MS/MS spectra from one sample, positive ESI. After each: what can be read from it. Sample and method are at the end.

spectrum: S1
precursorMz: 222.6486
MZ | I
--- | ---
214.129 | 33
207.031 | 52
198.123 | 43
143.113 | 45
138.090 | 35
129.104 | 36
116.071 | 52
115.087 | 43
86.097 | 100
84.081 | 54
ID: No formula scored well. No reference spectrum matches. tR 87 s.

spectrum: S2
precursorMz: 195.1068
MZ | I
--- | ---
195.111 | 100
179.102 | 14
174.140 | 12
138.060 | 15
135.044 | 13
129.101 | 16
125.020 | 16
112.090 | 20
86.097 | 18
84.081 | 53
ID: No formula scored well. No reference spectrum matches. tR 100 s.

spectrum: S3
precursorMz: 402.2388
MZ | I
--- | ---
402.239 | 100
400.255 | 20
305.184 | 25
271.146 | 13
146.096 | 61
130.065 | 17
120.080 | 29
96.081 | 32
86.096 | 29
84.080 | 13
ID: Low-mass fragments fit 146.096 C10H12N+, 130.065 C9H8N+, 96.081 C6H10N+, 86.096 C5H12N+, 84.080 C5H10N+. No formula scored well. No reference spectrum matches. tR 171 s.

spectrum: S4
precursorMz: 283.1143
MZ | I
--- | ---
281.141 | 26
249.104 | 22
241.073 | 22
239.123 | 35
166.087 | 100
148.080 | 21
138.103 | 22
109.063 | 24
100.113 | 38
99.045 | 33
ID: No formula scored well. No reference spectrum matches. tR 194 s.

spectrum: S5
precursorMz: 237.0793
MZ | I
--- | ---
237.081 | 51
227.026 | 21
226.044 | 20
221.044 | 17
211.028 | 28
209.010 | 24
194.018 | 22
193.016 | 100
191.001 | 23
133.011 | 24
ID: No formula scored well. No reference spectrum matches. tR 231 s.

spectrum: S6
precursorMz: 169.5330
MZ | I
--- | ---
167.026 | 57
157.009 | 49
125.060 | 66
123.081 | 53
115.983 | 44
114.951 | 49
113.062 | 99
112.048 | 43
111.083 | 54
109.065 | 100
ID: No formula scored well. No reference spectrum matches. tR 247 s.

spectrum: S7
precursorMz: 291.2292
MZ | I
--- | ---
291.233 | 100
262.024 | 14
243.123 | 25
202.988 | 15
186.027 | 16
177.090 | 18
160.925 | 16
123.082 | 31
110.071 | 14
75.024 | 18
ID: Low-mass fragments fit 110.071 C5H8N3+. No formula scored well. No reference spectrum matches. tR 316 s.

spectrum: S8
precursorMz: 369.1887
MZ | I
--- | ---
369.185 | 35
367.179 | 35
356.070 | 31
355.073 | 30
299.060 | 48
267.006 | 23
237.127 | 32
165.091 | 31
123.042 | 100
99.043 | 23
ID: No formula scored well. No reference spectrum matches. tR 437 s.

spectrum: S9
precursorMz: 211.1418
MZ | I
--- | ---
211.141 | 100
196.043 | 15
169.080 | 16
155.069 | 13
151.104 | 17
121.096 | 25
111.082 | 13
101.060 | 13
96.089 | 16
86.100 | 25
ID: Low-mass fragments fit 121.096 C4H13N2O2+. No formula scored well. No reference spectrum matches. tR 489 s.

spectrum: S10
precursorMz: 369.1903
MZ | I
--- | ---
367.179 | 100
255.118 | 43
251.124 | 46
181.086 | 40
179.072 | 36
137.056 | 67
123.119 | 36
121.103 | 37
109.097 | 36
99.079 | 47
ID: No formula scored well. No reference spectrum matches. tR 575 s.

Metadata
Source: Slackia isoflavoniconvertens
Mass spectrometer: maXis
Study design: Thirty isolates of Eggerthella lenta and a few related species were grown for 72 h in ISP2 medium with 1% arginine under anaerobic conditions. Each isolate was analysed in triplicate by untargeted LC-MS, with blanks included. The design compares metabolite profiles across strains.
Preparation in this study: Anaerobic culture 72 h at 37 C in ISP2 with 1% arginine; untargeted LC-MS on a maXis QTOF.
Time: 72 h
Medium: ISP2 with 1% arginine
Method: maXis
Strain: OB21GAM31
Setting: anaerobic, 37 C
Data set: UCSF E lenta cultures of 30 isolates
Tags: culture
